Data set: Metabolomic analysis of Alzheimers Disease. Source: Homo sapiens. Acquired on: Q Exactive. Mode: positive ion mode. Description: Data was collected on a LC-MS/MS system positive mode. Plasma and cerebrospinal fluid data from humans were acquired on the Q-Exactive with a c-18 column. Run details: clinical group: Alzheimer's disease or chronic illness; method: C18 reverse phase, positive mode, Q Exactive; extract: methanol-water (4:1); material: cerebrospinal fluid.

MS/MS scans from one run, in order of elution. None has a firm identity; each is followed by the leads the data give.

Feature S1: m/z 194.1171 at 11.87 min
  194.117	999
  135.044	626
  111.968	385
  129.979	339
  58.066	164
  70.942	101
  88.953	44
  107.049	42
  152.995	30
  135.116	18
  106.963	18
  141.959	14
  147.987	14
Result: Composition C11H16NO2+; not identified further. This scan alone may not settle the call.

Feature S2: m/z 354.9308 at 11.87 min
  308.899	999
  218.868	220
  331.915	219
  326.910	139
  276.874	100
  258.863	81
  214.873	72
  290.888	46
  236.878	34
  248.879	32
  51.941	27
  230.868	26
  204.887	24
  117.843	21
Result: Likely inorganic or metal-containing ion. Estimated probability 0.80.

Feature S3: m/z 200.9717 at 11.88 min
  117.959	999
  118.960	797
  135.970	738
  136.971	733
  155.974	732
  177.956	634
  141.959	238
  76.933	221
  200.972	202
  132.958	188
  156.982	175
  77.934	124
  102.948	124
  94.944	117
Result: Likely inorganic or metal-containing ion. Estimated probability 0.80.

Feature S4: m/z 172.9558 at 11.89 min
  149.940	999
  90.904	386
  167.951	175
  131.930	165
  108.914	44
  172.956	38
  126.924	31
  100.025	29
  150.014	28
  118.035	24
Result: Likely inorganic or metal-containing ion. Estimated probability 0.80.

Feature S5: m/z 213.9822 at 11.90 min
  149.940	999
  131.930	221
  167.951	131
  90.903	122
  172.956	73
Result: Likely inorganic or metal-containing ion. Estimated probability 0.80.

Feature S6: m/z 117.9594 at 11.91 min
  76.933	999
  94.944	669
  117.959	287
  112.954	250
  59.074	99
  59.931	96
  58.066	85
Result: Likely inorganic or metal-containing ion. Estimated probability 0.80.

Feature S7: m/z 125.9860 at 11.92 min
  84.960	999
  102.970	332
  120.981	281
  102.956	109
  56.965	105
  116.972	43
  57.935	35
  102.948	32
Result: Likely inorganic or metal-containing ion. Estimated probability 0.80.

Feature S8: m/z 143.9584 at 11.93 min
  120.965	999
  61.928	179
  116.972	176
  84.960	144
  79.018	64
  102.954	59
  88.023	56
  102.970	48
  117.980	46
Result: Likely inorganic or metal-containing ion. Estimated probability 0.80.
